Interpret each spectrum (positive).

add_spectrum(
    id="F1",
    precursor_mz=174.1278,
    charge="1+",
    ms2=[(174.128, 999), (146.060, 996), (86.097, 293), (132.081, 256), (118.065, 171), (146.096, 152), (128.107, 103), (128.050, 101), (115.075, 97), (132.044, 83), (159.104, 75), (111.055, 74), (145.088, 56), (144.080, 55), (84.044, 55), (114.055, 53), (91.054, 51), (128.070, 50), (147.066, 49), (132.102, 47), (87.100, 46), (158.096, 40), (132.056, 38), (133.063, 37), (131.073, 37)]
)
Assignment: Ion formula C12H16N+; adduct and structure open. tR 3.8 min.

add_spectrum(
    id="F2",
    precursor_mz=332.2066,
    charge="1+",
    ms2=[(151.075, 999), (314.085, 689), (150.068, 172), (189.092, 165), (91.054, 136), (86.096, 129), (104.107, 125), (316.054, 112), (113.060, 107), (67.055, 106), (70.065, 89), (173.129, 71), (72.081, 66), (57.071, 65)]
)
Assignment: Low-mass fragments fit 113.060 C6H9O2+, 104.107 C5H14NO+, 91.054 C7H7+, 86.096 C5H12N+, 72.081 C4H10N+, 70.065 C4H8N+, 67.055 C5H7+. No formula scored well. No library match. tR 3.8 min.

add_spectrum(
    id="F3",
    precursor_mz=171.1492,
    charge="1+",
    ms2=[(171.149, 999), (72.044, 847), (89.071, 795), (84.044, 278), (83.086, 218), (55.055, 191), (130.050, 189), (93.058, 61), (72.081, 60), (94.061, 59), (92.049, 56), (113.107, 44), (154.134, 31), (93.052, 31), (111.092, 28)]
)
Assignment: Tentatively 3-Cyclohexyl-1,1-dimethylurea, CN(C)C(=O)NC1CCCCC1 (C9H18N2O, [M+H]+). tR 3.9 min.
Candidates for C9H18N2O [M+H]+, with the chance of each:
3-Cyclohexyl-1,1-dimethylurea, CN(C)C(=O)NC1CCCCC1 0.59
N,N,4,4,6-pentamethyl-5,6-dihydro-1,3-oxazin-2-amine, CC1CC(C)(C)N=C(N(C)C)O1 0.10
something else 0.31
Annotated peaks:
171.149 C9H19N2O+ precursor
113.107 C6H13N2+
92.049 C6H6N+
89.071 C3H9N2O+
84.044 C4H6NO+
83.086 C6H11+
72.081 C4H10N+
72.044 C3H6NO+
55.055 C4H7+

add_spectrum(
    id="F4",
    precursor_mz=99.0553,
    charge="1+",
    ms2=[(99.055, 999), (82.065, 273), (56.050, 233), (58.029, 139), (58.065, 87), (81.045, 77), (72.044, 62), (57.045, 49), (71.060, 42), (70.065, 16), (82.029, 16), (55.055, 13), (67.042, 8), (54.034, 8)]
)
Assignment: Ion formula C4H7N2O+; adduct and structure open. tR 3.9 min.
Annotated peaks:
99.055 C4H7N2O+ precursor
82.029 C4H4NO+
81.045 C4H5N2+
72.044 C3H6NO+
71.060 C3H7N2+
58.029 C2H4NO+
57.045 C2H5N2+
56.050 C3H6N+

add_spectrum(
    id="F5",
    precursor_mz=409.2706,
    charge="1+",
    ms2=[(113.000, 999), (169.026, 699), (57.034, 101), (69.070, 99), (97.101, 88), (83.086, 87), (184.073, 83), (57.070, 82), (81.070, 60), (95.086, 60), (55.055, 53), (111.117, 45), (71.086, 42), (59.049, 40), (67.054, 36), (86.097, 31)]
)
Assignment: Likely formula C20H41O6P ([M+H]+, ion C20H42O6P+). tR 3.9 min.
Candidates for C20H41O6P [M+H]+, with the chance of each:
CCCCCCCCCCCCCCCC1OCC(COP(=O)(O)OC)O1 (in silico) 0.19
something else 0.81
Annotated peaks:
169.026 C4H10O5P+
113.000 CH6O4P+
111.117 C8H15+
97.101 C7H13+
95.086 C7H11+
83.086 C6H11+
81.070 C6H9+
71.086 C5H11+
69.070 C5H9+
57.070 C4H9+
57.034 C3H5O+
55.055 C4H7+

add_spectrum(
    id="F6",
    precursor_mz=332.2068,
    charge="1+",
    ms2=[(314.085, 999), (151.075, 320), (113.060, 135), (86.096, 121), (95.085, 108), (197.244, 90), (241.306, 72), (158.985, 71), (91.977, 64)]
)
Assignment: Low-mass fragments fit 113.060 C6H9O2+, 95.085 C7H11+, 86.096 C5H12N+. No formula scored well. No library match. tR 4.0 min.

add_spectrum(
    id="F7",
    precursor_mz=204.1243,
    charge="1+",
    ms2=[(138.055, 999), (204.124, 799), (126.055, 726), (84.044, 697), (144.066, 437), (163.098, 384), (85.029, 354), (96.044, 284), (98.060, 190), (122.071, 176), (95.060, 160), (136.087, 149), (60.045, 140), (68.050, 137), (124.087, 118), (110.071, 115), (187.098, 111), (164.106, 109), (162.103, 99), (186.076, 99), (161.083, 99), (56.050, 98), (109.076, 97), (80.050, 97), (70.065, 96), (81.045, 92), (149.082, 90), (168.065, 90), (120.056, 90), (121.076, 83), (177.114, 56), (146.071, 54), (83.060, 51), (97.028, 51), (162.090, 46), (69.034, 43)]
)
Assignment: Ion formula probably C10H14N5+. A better scan would help confirm this. tR 4.0 min.

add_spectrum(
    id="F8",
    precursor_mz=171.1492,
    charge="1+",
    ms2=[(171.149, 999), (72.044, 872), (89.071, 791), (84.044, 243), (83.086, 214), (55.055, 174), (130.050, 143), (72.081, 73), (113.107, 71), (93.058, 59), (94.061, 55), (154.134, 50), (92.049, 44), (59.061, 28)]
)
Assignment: Likely formula C9H18N2O ([M+H]+, ion C9H19N2O+). tR 4.1 min.
Candidates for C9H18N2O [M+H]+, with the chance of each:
3-Cyclohexyl-1,1-dimethylurea, CN(C)C(=O)NC1CCCCC1 0.33
something else 0.67
Annotated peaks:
171.149 C9H19N2O+ precursor
113.107 C6H13N2+
92.049 C6H6N+
89.071 C3H9N2O+
84.044 C4H6NO+
83.086 C6H11+
72.081 C4H10N+
72.044 C3H6NO+
55.055 C4H7+

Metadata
Organism or sample type: Mus musculus
Mass spectrometer: Q Exactive
Treatment: Trypanosoma cruzi infection
Material: colon contents
Method: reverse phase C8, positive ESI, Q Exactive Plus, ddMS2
Time: 12 days post infection
Dataset: Mice GIMap Large-Intestine Positive
